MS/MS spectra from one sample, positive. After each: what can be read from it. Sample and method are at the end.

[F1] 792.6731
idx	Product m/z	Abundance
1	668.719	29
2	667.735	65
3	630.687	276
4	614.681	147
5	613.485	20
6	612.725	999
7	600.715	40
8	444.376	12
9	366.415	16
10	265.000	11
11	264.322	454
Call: Ion formula C48H90NO7+; adduct and structure open. This scan alone may not settle the call. Some main peaks are unassigned, so the spectrum may be mixed. Eluted at 23.4 min.

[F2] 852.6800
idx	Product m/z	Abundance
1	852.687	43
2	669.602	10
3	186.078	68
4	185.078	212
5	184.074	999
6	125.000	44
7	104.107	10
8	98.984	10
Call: A weak lead: PC O-42:5, C50H92NO7P, [M+H]+. What was isolated is the M+2 isotope of that ion. Estimated probability 0.53. Eluted at 22.9 min.

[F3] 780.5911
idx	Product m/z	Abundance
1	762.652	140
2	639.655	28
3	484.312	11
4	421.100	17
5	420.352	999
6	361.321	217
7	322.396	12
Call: Probably PE 40:3, C45H84NO8P, as [M+H-H2O]+. This scan alone may not settle the call. Estimated probability 0.73. Eluted at 23.0 min.

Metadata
Organism: Homo sapiens
Acquired on: LTQ Velos ETD
This injection: material: blood plasma; clinical group: reference population, no known metabolic disease; method: LC-MS/MS lipidomics positive mode
Data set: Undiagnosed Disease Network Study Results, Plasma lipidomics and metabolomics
